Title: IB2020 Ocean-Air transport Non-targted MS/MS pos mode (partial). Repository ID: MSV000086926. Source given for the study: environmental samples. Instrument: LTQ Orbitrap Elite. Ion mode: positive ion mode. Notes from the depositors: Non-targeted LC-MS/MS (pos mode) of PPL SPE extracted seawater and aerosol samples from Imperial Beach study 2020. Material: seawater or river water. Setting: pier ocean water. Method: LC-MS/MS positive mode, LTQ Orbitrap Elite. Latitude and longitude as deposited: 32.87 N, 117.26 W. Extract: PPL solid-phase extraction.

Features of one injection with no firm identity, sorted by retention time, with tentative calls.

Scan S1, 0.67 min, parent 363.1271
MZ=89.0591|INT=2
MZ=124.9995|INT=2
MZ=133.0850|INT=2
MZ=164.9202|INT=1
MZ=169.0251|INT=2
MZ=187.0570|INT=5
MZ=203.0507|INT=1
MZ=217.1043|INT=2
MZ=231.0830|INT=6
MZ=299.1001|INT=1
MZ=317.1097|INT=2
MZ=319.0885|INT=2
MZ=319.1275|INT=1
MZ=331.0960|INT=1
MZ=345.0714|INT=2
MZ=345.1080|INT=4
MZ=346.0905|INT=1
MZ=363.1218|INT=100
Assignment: Losses from the precursor: C5H8O4 to 231.0830. Small ions: 133.0850 C6H13O3+, 89.0591 C4H9O2+.

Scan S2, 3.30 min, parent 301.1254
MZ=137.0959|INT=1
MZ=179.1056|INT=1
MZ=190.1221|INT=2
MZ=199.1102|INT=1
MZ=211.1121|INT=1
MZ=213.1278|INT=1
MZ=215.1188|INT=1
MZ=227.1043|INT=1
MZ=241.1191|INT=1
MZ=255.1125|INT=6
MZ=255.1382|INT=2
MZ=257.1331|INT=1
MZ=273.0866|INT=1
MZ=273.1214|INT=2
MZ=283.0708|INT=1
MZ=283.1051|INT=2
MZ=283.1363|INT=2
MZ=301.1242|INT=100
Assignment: Ion formula probably C12H22NaO7+. Another ion of the same compound would help confirm this.

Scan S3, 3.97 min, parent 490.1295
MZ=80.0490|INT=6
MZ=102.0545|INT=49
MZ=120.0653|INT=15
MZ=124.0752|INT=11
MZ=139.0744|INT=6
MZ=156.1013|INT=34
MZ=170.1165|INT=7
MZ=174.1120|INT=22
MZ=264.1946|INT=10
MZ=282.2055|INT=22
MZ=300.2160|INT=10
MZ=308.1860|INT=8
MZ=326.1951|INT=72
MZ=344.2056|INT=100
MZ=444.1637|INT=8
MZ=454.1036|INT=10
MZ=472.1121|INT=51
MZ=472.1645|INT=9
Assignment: Small ions: 174.1120 C8H16NO3+, 170.1165 C9H16NO2+, 156.1013 C8H14NO2+, 124.0752 C7H10NO+, 120.0653 C4H10NO3+, 102.0545 C4H8NO2+, 80.0490 C5H6N+.

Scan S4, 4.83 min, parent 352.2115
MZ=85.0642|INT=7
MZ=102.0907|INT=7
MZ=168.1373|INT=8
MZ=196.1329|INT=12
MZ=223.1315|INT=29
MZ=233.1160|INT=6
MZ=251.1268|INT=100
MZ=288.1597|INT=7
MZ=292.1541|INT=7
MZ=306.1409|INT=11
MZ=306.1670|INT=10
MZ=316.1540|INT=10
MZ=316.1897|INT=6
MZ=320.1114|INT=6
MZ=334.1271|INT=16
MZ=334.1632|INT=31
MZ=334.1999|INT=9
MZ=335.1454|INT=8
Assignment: Small ions: 168.1373 C10H18NO+, 102.0907 C5H12NO+, 85.0642 C5H9O+.

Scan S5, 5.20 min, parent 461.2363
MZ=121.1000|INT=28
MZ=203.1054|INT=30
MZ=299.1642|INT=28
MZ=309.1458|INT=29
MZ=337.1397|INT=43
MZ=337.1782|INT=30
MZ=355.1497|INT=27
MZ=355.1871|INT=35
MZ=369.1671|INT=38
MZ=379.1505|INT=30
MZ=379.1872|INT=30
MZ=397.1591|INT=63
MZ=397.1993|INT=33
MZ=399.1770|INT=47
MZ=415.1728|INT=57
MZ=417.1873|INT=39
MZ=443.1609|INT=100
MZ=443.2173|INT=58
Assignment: Small ions: 121.1000 C9H13+.

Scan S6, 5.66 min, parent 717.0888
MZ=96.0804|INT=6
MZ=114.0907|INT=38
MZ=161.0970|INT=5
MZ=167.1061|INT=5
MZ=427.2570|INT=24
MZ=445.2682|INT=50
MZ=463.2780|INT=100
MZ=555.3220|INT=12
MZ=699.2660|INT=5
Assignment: Small ions: 167.1061 C10H15O2+, 114.0907 C6H12NO+, 96.0804 C6H10N+.

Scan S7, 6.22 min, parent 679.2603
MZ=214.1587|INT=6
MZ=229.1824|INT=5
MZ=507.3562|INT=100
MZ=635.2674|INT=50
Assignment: Ion formula probably C37H40N2NaO9+. Another ion of the same compound would help confirm this. Some main peaks are unassigned, so the spectrum may be mixed.

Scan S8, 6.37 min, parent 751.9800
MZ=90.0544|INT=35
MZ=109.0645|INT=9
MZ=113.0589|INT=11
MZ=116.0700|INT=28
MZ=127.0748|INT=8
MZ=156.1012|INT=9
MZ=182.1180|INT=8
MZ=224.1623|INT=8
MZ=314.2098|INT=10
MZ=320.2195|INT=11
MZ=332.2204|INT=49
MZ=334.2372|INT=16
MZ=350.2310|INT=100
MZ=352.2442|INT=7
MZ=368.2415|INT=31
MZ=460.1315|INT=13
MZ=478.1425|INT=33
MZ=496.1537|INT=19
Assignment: Small ions: 156.1012 C8H14NO2+, 127.0748 C7H11O2+, 116.0700 C5H10NO2+, 113.0589 C6H9O2+, 109.0645 C7H9O+, 90.0544 C3H8NO2+.

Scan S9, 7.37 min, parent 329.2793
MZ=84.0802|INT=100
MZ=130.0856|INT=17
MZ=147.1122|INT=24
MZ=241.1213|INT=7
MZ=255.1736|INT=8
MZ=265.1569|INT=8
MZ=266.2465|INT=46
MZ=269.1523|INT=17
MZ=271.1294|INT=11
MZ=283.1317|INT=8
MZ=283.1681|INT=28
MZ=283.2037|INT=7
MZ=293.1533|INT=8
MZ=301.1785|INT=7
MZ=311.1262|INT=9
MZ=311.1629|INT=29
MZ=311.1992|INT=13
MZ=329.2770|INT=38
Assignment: [M+H]+ of C18H36N2O3; a weak lead is Lys-C12:0, CCCCCCCCCCCC(=O)NC(CCCCN)C(=O)O or something close to it. Likely class: Carboxylic acids and derivatives.
Assigned peaks: 329.2770: C18H37N2O3+ precursor; 266.2465: C17H32NO+ (loss of CH5NO2); 147.1122: C6H15N2O2+; 130.0856: C6H12NO2+; 84.0802: C5H10N+

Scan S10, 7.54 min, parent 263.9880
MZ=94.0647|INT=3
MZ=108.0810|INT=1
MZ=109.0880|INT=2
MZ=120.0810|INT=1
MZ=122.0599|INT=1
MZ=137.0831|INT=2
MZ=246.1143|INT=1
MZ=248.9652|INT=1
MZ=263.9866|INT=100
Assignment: Not annotated.

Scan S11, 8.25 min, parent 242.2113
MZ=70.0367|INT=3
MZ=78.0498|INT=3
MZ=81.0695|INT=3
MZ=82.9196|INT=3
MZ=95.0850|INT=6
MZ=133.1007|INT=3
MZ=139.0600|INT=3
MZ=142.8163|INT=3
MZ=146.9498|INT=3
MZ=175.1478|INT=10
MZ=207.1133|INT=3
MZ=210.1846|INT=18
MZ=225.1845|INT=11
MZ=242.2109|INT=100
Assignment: Likely formula C14H27NO2 ([M+H]+, ion C14H28NO2+).
Assigned peaks: 242.2109: C14H28NO2+ precursor; 225.1845: C14H25O2+ (loss of NH3); 210.1846: C13H24NO+ (loss of CH4O); 175.1478: C13H19+ (loss of CH9NO2); 133.1007: C10H13+; 95.0850: C7H11+; 81.0695: C6H9+
Chance of each structure for C14H27NO2 [M+H]+: methyl (Z)-13-aminotridec-8-enoate, COC(=O)CCCCCCC=CCCCCN 0.38; something else 0.62

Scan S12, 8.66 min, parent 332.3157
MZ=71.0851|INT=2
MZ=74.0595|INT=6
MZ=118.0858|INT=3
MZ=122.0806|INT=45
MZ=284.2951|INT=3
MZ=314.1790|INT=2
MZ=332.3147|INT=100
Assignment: Likely formula C19H42NO3 ([M]+, ion C19H42NO3+).
Assigned peaks: 332.3147: C19H42NO3+ precursor; 122.0806: C4H12NO3+; 118.0858: C5H12NO2+; 74.0595: C3H8NO+; 71.0851: C5H11+
Chance of each structure for C19H42NO3 [M]+: CCCCCCCCCCCCCCC[N+](O)(CCO)CCO (in silico) 0.20; something else 0.80

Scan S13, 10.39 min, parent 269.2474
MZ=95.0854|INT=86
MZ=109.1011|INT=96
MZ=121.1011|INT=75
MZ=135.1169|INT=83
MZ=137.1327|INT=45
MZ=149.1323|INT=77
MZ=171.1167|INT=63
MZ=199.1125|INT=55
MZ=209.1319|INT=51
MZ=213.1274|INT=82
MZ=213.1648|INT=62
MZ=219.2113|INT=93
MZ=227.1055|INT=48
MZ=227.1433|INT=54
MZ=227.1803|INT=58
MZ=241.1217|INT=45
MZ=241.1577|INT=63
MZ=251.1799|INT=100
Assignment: Ion formula probably C17H33O2+.

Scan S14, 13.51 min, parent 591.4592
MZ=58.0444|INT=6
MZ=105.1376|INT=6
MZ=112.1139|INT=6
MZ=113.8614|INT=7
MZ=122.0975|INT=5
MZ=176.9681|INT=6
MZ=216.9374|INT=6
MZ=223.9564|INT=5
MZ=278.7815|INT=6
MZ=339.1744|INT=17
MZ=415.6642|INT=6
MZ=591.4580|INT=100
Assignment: Ion formula probably C34H64NaO6+.

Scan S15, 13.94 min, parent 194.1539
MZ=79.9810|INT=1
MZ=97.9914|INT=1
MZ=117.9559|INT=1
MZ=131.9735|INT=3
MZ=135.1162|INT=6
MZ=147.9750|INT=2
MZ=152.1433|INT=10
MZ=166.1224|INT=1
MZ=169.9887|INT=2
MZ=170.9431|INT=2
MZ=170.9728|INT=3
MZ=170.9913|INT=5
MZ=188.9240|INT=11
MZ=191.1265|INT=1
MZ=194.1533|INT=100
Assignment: Ion formula probably C12H20NO+.
